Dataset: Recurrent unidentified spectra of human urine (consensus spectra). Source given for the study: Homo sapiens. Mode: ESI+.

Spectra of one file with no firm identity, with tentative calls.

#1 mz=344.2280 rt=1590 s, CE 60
54.922 (4), 79.999 (6), 87.044 (7, C4H7O2+), 89.060 (100, C4H9O2+), 130.086 (6), 175.933 (5), 197.913 (7), 293.711 (6), 301.991 (6)
-> Tentatively heptaethylene glycol, OCCOCCOCCOCCOCCOCCOCCO (C14H30O8, [M+NH4]+). Class: Organooxygen compounds. This scan alone may not settle the call.
Candidates for C14H30O8 [M+NH4]+, with the chance of each: heptaethylene glycol, OCCOCCOCCOCCOCCOCCOCCO, p=60%; something else, p=40%

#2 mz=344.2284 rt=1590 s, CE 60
71.049 (5, C4H7O+), 73.912 (6), 80.948 (5), 87.044 (7, C4H7O2+), 89.060 (100, C4H9O2+), 130.086 (8), 156.135 (5), 165.886 (5), 196.030 (6), 197.912 (8), 212.150 (5), 246.806 (5)
-> Tentatively heptaethylene glycol, OCCOCCOCCOCCOCCOCCOCCO (C14H30O8, [M+NH4]+). Class: Organooxygen compounds. This scan alone may not settle the call.
Candidates for C14H30O8 [M+NH4]+, with the chance of each: heptaethylene glycol, OCCOCCOCCOCCOCCOCCOCCO, p=60%; something else, p=40%

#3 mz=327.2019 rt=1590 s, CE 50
72.083 (3), 87.044 (6, C4H7O2+), 87.988 (6), 89.060 (100, C4H9O2+ (piece *CCOCCO)), 90.977 (5), 98.984 (4), 127.865 (3), 130.086 (4), 133.086 (4, C6H13O3+ (piece *CCOCCOCCO)), 184.889 (6), 199.863 (4), 211.225 (3), 218.977 (3), 219.819 (3)
-> C14H30O8, seen as [M+H]+; assigned to heptaethylene glycol, OCCOCCOCCOCCOCCOCCOCCO. This scan alone may not settle the call.
Candidates for C14H30O8 [M+H]+, with the chance of each: heptaethylene glycol, OCCOCCOCCOCCOCCOCCOCCO, p=93%; something else, p=7%

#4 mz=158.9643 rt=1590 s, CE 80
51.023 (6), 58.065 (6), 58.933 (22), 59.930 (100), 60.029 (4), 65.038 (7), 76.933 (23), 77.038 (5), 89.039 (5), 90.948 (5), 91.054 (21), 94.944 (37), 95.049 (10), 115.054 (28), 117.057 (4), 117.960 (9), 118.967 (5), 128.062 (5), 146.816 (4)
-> Likely inorganic or metal-containing ion.

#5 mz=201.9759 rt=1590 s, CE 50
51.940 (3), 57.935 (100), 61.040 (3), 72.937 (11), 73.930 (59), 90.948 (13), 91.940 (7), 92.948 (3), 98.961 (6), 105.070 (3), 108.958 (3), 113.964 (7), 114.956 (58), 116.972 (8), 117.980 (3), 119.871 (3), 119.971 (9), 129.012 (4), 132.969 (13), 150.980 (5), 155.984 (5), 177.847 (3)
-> Likely inorganic or metal-containing ion.

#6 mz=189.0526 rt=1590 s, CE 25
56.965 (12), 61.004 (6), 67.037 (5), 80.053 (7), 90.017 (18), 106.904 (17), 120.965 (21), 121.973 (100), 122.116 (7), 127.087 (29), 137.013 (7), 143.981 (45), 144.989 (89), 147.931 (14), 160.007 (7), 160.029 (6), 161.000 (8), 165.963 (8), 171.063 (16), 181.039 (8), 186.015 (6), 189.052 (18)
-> Likely inorganic or metal-containing ion. This scan alone may not settle the call.

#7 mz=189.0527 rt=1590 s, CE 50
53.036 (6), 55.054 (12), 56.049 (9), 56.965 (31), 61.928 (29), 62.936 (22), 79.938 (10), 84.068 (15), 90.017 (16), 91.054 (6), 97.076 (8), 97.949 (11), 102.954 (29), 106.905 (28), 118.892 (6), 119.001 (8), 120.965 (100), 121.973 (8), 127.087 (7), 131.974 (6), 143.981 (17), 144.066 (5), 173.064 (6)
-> Likely inorganic or metal-containing ion.

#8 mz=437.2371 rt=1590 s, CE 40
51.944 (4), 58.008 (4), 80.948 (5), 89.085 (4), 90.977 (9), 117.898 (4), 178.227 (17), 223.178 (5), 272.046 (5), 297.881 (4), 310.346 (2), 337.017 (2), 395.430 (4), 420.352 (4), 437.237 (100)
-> Composition C18H38NaO10+; not identified further. Another ion of the same compound would help confirm this.

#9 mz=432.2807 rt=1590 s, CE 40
73.880 (5), 80.948 (16), 89.060 (100, C4H9O2+ (piece *CCOCCO)), 90.977 (19), 115.879 (4), 133.086 (30, C6H13O3+ (piece *CCOCCOCCO)), 177.112 (6, C8H17O4+ (piece *CCOCCOCCOCCO)), 178.227 (15), 184.889 (9), 198.988 (5), 228.998 (38), 334.827 (3), 389.987 (6), 390.928 (5), 407.937 (5), 410.056 (5)
-> Likely Nonaethylene glycol, OCCOCCOCCOCCOCCOCCOCCOCCOCCO (C18H38O10, [M+NH4]+). Class: Organooxygen compounds.
Candidates for C18H38O10 [M+NH4]+, with the chance of each: Nonaethylene glycol, OCCOCCOCCOCCOCCOCCOCCOCCOCCO, p=74%; something else, p=26%

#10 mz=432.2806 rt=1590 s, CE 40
75.957 (4), 80.948 (11), 87.044 (7, C4H7O2+), 89.060 (100, C4H9O2+ (piece *CCOCCO)), 90.977 (14), 120.062 (4), 133.086 (32, C6H13O3+ (piece *CCOCCOCCO)), 178.820 (4), 227.914 (4), 228.998 (26), 230.993 (5), 337.388 (3), 351.254 (3), 418.506 (4)
-> Likely Nonaethylene glycol, OCCOCCOCCOCCOCCOCCOCCOCCOCCO (C18H38O10, [M+NH4]+).
Candidates for C18H38O10 [M+NH4]+, with the chance of each: Nonaethylene glycol, OCCOCCOCCOCCOCCOCCOCCOCCOCCO, p=74%; something else, p=26%

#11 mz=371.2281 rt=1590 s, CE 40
80.014 (5), 80.948 (5), 87.044 (5, C4H7O2+), 89.060 (100, C4H9O2+), 90.976 (4), 93.991 (4), 116.145 (4), 133.086 (16, C6H13O3+), 184.889 (14), 193.044 (6), 221.057 (23), 223.146 (5), 228.998 (10), 239.068 (9), 310.046 (3), 351.864 (4), 363.173 (4)
-> Tentatively Octaethylene glycol, OCCOCCOCCOCCOCCOCCOCCOCCO (C16H34O9, [M+H]+).
Candidates for C16H34O9 [M+H]+, with the chance of each: Octaethylene glycol, OCCOCCOCCOCCOCCOCCOCCOCCO, p=68%; something else, p=32%

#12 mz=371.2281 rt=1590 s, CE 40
80.948 (6), 89.060 (100, C4H9O2+), 90.976 (8), 113.057 (4), 133.086 (14, C6H13O3+), 144.178 (4), 184.889 (11), 193.044 (11), 221.057 (18), 228.998 (6), 230.993 (4), 235.188 (3), 239.067 (14), 256.806 (4), 271.896 (4), 304.833 (4), 308.154 (4), 332.193 (4), 353.137 (5), 368.225 (4)
-> Tentatively Octaethylene glycol, OCCOCCOCCOCCOCCOCCOCCOCCO (C16H34O9, [M+H]+).
Candidates for C16H34O9 [M+H]+, with the chance of each: Octaethylene glycol, OCCOCCOCCOCCOCCOCCOCCOCCO, p=68%; something else, p=32%

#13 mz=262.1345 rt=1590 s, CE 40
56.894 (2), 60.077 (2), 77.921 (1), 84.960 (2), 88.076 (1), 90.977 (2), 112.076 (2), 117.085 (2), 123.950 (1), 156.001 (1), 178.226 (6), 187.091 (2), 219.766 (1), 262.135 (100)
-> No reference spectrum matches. Formula: undetermined.

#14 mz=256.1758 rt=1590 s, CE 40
57.070 (6, C4H9+), 88.076 (10), 89.060 (100, C4H9O2+), 108.947 (6), 114.066 (11), 115.964 (24), 133.086 (8, C6H13O3+), 178.229 (11), 185.010 (6)
-> Tentatively pentaethylene glycol, OCCOCCOCCOCCOCCO (C10H22O6, [M+NH4]+).
Candidates for C10H22O6 [M+NH4]+, with the chance of each: pentaethylene glycol, OCCOCCOCCOCCOCCO, p=70%; something else, p=30%

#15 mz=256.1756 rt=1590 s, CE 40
57.070 (8, C4H9+), 58.925 (3), 88.076 (10), 89.060 (100, C4H9O2+), 114.066 (4), 115.964 (22), 117.974 (3), 126.948 (3), 133.086 (11, C6H13O3+), 159.034 (6), 178.206 (6), 187.946 (4), 210.884 (8), 214.925 (6), 228.039 (5)
-> Best ion formula, uncertain: C10H26NO6+. The call may need more than this one scan.
Candidates for C10H22O6 [M+NH4]+, with the chance of each: pentaethylene glycol, OCCOCCOCCOCCOCCO, p=55%; something else, p=45%

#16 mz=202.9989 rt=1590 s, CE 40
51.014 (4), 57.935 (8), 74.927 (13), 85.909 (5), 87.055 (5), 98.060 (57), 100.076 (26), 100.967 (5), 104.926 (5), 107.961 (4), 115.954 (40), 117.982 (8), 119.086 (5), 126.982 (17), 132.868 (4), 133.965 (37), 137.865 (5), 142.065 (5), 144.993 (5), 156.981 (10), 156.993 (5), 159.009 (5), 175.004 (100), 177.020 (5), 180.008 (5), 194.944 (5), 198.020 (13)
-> Likely metal adduct ion.

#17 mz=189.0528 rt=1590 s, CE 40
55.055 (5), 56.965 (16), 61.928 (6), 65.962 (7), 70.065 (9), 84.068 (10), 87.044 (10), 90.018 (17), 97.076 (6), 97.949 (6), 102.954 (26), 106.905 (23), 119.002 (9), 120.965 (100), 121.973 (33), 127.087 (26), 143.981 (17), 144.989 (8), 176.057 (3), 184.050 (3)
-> Likely inorganic or metal-containing ion. This scan alone may not settle the call.

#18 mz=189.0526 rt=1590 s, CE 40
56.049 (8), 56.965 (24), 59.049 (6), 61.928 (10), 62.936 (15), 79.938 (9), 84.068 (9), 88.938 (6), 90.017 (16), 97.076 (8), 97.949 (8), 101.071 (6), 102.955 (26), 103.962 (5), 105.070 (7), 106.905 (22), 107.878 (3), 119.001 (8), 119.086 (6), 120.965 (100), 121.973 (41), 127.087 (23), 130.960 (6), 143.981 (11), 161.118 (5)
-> Likely inorganic or metal-containing ion. This scan alone may not settle the call.

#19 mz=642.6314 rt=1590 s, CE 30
58.080 (1), 66.943 (2), 80.948 (3), 90.977 (2), 232.971 (2), 308.295 (6, C20H38NO+), 310.022 (2), 314.306 (2), 335.342 (38, C22H43N2+), 356.895 (2), 363.830 (2), 401.853 (2), 572.593 (2), 642.630 (100, C42H80N3O+ precursor)
-> C42H80N3O+; most likely C42H80N3O as [M]+. No structure assigned. This scan alone may not settle the call.
Candidates for C42H80N3O [M]+, with the chance of each: CCCCCCCCC=CCCCCCCCCC1=NCC[N+]1(C)CCNC(=O)CCCCCCCC=CCCCCCCCC, p=29%; CCCCCCCCC=CCCCCCCCC(=O)NCC[N+]1(CC)CCN=C1CCCCCCCC=CCCCCCCCC, p=21%; something else, p=50%
